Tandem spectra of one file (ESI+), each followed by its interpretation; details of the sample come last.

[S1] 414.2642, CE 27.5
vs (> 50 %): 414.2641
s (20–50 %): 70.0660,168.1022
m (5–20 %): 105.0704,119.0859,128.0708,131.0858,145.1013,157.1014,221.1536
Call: Likely formula C25H35NO4 ([M+H]+, ion C25H36NO4+). Confidence 0.75.
Annotated peaks: 414.2641 C25H36NO4+ precursor; 221.1536 C14H21O2+; 168.1022 C9H14NO2+; 157.1014 C12H13+; 145.1013 C11H13+; 131.0858 C10H11+; 128.0708 C6H10NO2+; 119.0859 C9H11+; 105.0704 C8H9+; 70.0660 C4H8N+

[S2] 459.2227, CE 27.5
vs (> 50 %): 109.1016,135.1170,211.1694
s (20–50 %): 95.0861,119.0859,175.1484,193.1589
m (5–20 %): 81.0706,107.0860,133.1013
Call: Tentatively CC1=CC(=O)CC(C)(C)C1CCC(C)OC1OC(COC(=O)CC(=O)O)C(O)C(O)C1O or a related isomer (C22H34O10, [M+H]+). Likely class: Fatty Acyls. Confidence 0.68.
Chance of each structure for C22H34O10 [M+H]+: CC1=CC(=O)CC(C)(C)C1CCC(C)OC1OC(COC(=O)CC(=O)O)C(O)C(O)C1O 68%; none of these 32%
Annotated peaks: 211.1694 C13H23O2+; 193.1589 C13H21O+; 175.1484 C13H19+; 135.1170 C10H15+; 133.1013 C10H13+; 119.0859 C9H11+; 109.1016 C8H13+; 107.0860 C8H11+; 95.0861 C7H11+; 81.0706 C6H9+

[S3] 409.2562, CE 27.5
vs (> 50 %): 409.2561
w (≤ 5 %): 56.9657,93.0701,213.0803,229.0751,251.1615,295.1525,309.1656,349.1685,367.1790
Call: Fragments with one fitting formula: 93.0701 C7H9+.

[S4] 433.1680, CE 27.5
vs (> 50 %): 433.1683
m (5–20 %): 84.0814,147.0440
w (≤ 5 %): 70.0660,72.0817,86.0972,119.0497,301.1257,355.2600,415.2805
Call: Precursor loses C5H8O4 to 301.1257. Fragments with one fitting formula: 86.0972 C5H12N+, 84.0814 C5H10N+.

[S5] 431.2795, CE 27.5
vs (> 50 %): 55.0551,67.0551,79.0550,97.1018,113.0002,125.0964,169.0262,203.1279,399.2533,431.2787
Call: Ion formula probably C26H39O5+. Confidence 0.63.
Annotated peaks: 431.2787 C26H39O5+ precursor; 399.2533 C25H35O4+ (loss of CH4O); 203.1279 C10H19O4+; 125.0964 C8H13O+; 97.1018 C7H13+; 79.0550 C6H7+; 67.0551 C5H7+; 55.0551 C4H7+

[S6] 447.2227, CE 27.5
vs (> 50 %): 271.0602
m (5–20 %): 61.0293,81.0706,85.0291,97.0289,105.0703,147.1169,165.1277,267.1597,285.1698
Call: Precursor loses C6H10O5 to 285.1698. Fragments with one fitting formula: 165.1277 C11H17O+, 147.1169 C11H15+, 105.0703 C8H9+, 97.0289 C5H5O2+, 85.0291 C4H5O2+, 81.0706 C6H9+. Ranked ion formulas (unconfirmed): C22H31N4O6+ 0.09.

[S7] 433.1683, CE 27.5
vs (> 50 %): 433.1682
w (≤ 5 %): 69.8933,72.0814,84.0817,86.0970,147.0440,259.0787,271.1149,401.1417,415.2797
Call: Fragments with one fitting formula: 86.0970 C5H12N+, 72.0814 C4H10N+.

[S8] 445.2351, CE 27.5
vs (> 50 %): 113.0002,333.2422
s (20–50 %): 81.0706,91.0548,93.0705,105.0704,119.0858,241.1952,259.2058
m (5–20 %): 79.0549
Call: Likely formula C22H37O7P ([M+H]+, ion C22H38O7P+). Confidence 0.84.
Chance of each structure for C22H37O7P [M+H]+: CCC=CCC=CCC=CCC=CCCCCC(=O)OCC(O)COP(=O)(O)OC (in silico) 8%; CCC=CCC=CCC=CCC=CCCCCC(=O)OC(CO)COP(=O)(O)OC (in silico) 3%; none of these 89%
Annotated peaks: 259.2058 C18H27O+; 241.1952 C18H25+; 119.0858 C9H11+; 113.0002 CH6O4P+; 105.0704 C8H9+; 93.0705 C7H9+; 91.0548 C7H7+; 81.0706 C6H9+; 79.0549 C6H7+

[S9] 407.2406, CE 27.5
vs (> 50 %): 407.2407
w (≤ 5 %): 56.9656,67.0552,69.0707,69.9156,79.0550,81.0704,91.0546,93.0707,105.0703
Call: Ion formula probably C21H36NaO6+. Confidence 0.57.
Annotated peaks: 407.2407 C21H36NaO6+ precursor; 105.0703 C8H9+; 93.0707 C7H9+; 91.0546 C7H7+; 81.0704 C6H9+; 79.0550 C6H7+; 69.0707 C5H9+; 67.0552 C5H7+

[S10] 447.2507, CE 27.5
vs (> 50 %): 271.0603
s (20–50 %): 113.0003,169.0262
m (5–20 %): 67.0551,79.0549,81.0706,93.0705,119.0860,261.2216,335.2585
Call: Fragments with one fitting formula: 119.0860 C9H11+, 93.0705 C7H9+, 81.0706 C6H9+, 79.0549 C6H7+.

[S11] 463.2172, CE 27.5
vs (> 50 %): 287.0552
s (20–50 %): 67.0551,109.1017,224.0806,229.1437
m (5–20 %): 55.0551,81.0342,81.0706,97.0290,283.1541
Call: The ion is C21H35O11+. Confidence 1.00.
Annotated peaks: 283.1541 C15H23O5+; 229.1437 C12H21O4+; 109.1017 C8H13+; 97.0290 C5H5O2+; 81.0706 C6H9+; 81.0342 C5H5O+; 67.0551 C5H7+; 55.0551 C4H7+

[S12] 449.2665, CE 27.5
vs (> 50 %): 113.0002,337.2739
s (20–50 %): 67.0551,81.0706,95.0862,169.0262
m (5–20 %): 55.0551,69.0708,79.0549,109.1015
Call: Likely formula C22H41O7P ([M+H]+, ion C22H42O7P+). Confidence 0.87.
Chance of each structure for C22H41O7P [M+H]+: CCCCCC=CCC=CCCCCCCCC(=O)OCC(O)COP(=O)(O)OC 50%; CCCCCC=CCC=CCCCCCCCC(=O)OC(CO)COP(=O)(O)OC (in silico) 4%; none of these 46%
Annotated peaks: 337.2739 C21H37O3+; 169.0262 C4H10O5P+; 113.0002 CH6O4P+; 109.1015 C8H13+; 95.0862 C7H11+; 81.0706 C6H9+; 79.0549 C6H7+; 69.0708 C5H9+; 67.0551 C5H7+; 55.0551 C4H7+

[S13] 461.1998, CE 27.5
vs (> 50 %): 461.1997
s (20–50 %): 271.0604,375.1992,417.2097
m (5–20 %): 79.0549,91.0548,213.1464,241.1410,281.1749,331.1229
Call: Fragments with one fitting formula: 91.0548 C7H7+, 79.0549 C6H7+. Ranked ion formulas (unconfirmed): C25H33O6S+ 0.10.

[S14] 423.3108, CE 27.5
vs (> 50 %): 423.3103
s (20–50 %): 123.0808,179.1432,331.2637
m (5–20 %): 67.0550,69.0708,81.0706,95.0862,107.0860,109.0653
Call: Fragments with one fitting formula: 123.0808 C8H11O+, 109.0653 C7H9O+, 107.0860 C8H11+, 95.0862 C7H11+, 81.0706 C6H9+.

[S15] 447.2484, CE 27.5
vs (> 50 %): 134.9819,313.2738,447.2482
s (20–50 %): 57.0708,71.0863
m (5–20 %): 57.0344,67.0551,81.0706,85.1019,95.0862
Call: Tentatively CCCCCCCCCCCCCCCC(=O)OCC(O)COP(=O)(O)OC or a related isomer (C20H41O7P, [M+Na]+). Likely class: Glycerophospholipids. Confidence 0.51.
Chance of each structure for C20H41O7P [M+Na]+: CCCCCCCCCCCCCCCC(=O)OCC(O)COP(=O)(O)OC 51%; CCCCCCCCCCCCCCCC(=O)OC(CO)COP(=O)(O)OC (in silico) 5%; none of these 44%
Annotated peaks: 447.2482 C20H41NaO7P+ precursor; 313.2738 C19H37O3+; 134.9819 CH5NaO4P+; 95.0862 C7H11+; 85.1019 C6H13+; 81.0706 C6H9+; 71.0863 C5H11+; 67.0551 C5H7+; 57.0708 C4H9+; 57.0344 C3H5O+

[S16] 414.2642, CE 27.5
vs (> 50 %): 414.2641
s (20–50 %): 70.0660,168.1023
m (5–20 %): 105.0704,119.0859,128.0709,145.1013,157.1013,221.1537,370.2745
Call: Likely formula C25H35NO4 ([M+H]+, ion C25H36NO4+). Confidence 0.75.
Annotated peaks: 414.2641 C25H36NO4+ precursor; 370.2745 C24H36NO2+ (loss of CO2); 221.1537 C14H21O2+; 168.1023 C9H14NO2+; 157.1013 C12H13+; 145.1013 C11H13+; 128.0709 C6H10NO2+; 119.0859 C9H11+; 105.0704 C8H9+; 70.0660 C4H8N+

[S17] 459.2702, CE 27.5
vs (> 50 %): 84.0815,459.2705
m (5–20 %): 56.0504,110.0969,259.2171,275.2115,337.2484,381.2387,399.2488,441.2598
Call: Likely formula C22H38N2O8 ([M+H]+, ion C22H39N2O8+). Confidence 0.83.
Annotated peaks: 459.2705 C22H39N2O8+ precursor; 441.2598 C22H37N2O7+ (loss of H2O); 381.2387 C20H33N2O5+ (loss of C2H6O3); 259.2171 C17H27N2+; 110.0969 C7H12N+; 84.0815 C5H10N+; 56.0504 C3H6N+

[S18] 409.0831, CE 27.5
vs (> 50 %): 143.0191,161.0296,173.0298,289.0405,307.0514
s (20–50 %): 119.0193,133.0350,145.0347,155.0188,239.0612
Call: Unassigned.

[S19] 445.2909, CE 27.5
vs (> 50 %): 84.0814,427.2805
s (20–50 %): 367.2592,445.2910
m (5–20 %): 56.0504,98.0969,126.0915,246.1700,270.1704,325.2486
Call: Tentatively Broussonetine J, CC(=O)N1CCCCC1C(O)C(O)CCCCCCC1C(O)C(O)C(CO)N1C(C)=O or a related isomer (C22H40N2O7, [M+H]+). Confidence 0.50.
Chance of each structure for C22H40N2O7 [M+H]+: Broussonetine J, CC(=O)N1CCCCC1C(O)C(O)CCCCCCC1C(O)C(O)C(CO)N1C(C)=O 13%; none of these 87%
Annotated peaks: 445.2910 C22H41N2O7+ precursor; 427.2805 C22H39N2O6+ (loss of H2O); 367.2592 C20H35N2O4+ (loss of C2H6O3); 325.2486 C18H33N2O3+; 270.1704 C14H24NO4+; 246.1700 C12H24NO4+; 126.0915 C7H12NO+; 98.0969 C6H12N+; 84.0814 C5H10N+; 56.0504 C3H6N+

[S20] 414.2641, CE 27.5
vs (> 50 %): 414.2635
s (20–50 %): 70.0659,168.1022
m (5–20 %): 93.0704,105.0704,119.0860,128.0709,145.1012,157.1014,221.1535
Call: Likely formula C25H35NO4 ([M+H]+, ion C25H36NO4+). Confidence 0.75.
Annotated peaks: 414.2635 C25H36NO4+ precursor; 221.1535 C14H21O2+; 168.1022 C9H14NO2+; 157.1014 C12H13+; 145.1012 C11H13+; 128.0709 C6H10NO2+; 119.0860 C9H11+; 105.0704 C8H9+; 93.0704 C7H9+; 70.0659 C4H8N+

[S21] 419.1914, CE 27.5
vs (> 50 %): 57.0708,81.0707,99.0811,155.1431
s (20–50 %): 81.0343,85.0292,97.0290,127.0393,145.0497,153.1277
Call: Likely formula C19H30O10 ([M+H]+, ion C19H31O10+). Confidence 0.75.
Annotated peaks: 155.1431 C10H19O+; 153.1277 C10H17O+; 145.0497 C6H9O4+; 127.0393 C6H7O3+; 99.0811 C6H11O+; 97.0290 C5H5O2+; 85.0292 C4H5O2+; 81.0707 C6H9+; 81.0343 C5H5O+; 57.0708 C4H9+

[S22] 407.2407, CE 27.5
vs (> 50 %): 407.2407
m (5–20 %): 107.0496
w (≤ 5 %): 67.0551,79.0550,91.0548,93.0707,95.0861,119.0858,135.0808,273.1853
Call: Likely formula C21H36O6 ([M+Na]+, ion C21H36NaO6+). Confidence 0.79.
Annotated peaks: 407.2407 C21H36NaO6+ precursor; 273.1853 C18H25O2+; 135.0808 C9H11O+; 119.0858 C9H11+; 107.0496 C7H7O+; 95.0861 C7H11+; 93.0707 C7H9+; 91.0548 C7H7+; 79.0550 C6H7+; 67.0551 C5H7+

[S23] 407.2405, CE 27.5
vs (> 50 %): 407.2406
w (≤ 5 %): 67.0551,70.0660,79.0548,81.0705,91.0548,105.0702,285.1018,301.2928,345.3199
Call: Fragments with one fitting formula: 105.0702 C8H9+, 91.0548 C7H7+, 81.0705 C6H9+, 79.0548 C6H7+.

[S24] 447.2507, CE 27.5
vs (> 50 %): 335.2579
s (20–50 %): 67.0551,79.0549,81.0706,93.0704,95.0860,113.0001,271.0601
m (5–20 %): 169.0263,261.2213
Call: Likely formula C22H39O7P ([M+H]+, ion C22H40O7P+). Likely class: Glycerophospholipids. Confidence 0.96.
Chance of each structure for C22H39O7P [M+H]+: CCC=CCC=CCC=CCCCCCCCC(=O)OCC(O)COP(=O)(O)OC (in silico) 11%; CCC=CCC=CCC=CCCCCCCCC(=O)OC(CO)COP(=O)(O)OC (in silico) 4%; none of these 85%
Annotated peaks: 261.2213 C18H29O+; 169.0263 C4H10O5P+; 113.0001 CH6O4P+; 95.0860 C7H11+; 93.0704 C7H9+; 81.0706 C6H9+; 79.0549 C6H7+; 67.0551 C5H7+

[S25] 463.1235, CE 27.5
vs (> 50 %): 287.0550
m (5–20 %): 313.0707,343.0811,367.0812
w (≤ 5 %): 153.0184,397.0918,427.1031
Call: Ion formula probably C22H23O11+. This spectrum alone may not be enough to confirm it. Confidence 0.68.
Annotated peaks: 427.1031 C22H19O9+ (loss of 2 H2O); 397.0918 C21H17O8+ (loss of CH6O3); 367.0812 C20H15O7+ (loss of C2H8O4); 313.0707 C17H13O6+; 287.0550 C15H11O6+; 153.0184 C7H5O4+

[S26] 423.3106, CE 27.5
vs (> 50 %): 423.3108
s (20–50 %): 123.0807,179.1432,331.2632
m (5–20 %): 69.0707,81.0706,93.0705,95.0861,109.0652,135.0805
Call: Likely formula C25H42O5 ([M+H]+, ion C25H43O5+). Confidence 0.83.
Chance of each structure for C25H42O5 [M+H]+: CCCCCc1oc(C=CCCCCCCCCC(=O)OCC(O)CO)c(C)c1C (in silico) 16%; none of these 84%
Annotated peaks: 423.3108 C25H43O5+ precursor; 331.2632 C22H35O2+ (loss of C3H8O3); 179.1432 C12H19O+; 135.0805 C9H11O+; 123.0807 C8H11O+; 109.0652 C7H9O+; 95.0861 C7H11+; 93.0705 C7H9+; 81.0706 C6H9+; 69.0707 C5H9+

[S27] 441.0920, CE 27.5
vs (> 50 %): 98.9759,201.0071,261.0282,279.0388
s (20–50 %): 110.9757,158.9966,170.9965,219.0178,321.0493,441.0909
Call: Reads as metal adduct ion. Confidence 0.61.

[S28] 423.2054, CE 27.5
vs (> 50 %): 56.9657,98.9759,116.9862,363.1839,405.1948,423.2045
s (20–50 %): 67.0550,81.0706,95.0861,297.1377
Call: Fragments with one fitting formula: 95.0861 C7H11+, 81.0706 C6H9+.

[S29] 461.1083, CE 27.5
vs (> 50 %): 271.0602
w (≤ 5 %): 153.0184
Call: Tentatively Apigenin 7-O-methylglucuronide, COC(=O)C1OC(Oc2cc(O)c3c(=O)cc(-c4ccc(O)cc4)oc3c2)C(O)C(O)C1O or a related isomer (C22H20O11, [M+H]+). Likely class: Flavonoids. Confidence 0.52.
Chance of each structure for C22H20O11 [M+H]+: Apigenin 7-O-methylglucuronide, COC(=O)C1OC(Oc2cc(O)c3c(=O)cc(-c4ccc(O)cc4)oc3c2)C(O)C(O)C1O 13%; none of these 87%
Annotated peaks: 271.0602 C15H11O5+; 153.0184 C7H5O4+

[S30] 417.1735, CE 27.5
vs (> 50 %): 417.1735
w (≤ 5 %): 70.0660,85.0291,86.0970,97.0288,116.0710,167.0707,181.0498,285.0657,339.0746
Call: Fragments with one fitting formula: 116.0710 C5H10NO2+, 97.0288 C5H5O2+, 86.0970 C5H12N+, 85.0291 C4H5O2+.

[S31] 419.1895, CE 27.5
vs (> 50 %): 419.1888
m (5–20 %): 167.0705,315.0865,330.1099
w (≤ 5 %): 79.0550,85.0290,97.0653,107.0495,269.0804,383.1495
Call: Fragments with one fitting formula: 107.0495 C7H7O+, 97.0653 C6H9O+, 85.0290 C4H5O2+.

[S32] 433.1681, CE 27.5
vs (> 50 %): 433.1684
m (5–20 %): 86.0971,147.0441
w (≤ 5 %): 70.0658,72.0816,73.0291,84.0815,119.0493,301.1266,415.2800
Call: Precursor loses C5H8O4 to 301.1266. Fragments with one fitting formula: 86.0971 C5H12N+, 84.0815 C5H10N+, 73.0291 C3H5O2+, 70.0658 C4H8N+.

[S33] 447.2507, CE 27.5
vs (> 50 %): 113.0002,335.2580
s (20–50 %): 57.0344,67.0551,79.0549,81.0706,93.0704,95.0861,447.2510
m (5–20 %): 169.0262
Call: Ion formula probably C22H40O7P+. Confidence 0.54.
Chance of each structure for C22H39O7P [M+H]+: CCC=CCC=CCC=CCCCCCCCC(=O)OCC(O)COP(=O)(O)OC (in silico) 17%; none of these 83%
Annotated peaks: 447.2510 C22H40O7P+ precursor; 169.0262 C4H10O5P+; 113.0002 CH6O4P+; 95.0861 C7H11+; 93.0704 C7H9+; 81.0706 C6H9+; 79.0549 C6H7+; 67.0551 C5H7+; 57.0344 C3H5O+

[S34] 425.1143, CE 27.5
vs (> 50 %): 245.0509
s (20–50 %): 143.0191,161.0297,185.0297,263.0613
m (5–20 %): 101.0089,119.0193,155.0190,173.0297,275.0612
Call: Precursor loses C6H10O5 to 263.0613, C6H12O6 to 245.0509, C12H20O10 to 101.0089. Ranked ion formulas (unconfirmed): C20H22N2NaO5S+ 0.12.

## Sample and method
Source given for the study: Broussonetia papyrifera
Mass spectrometer: Q Exactive
Title: Reference metabolome of Broussonetia papyrifera, several tissues, redundant spectra removed
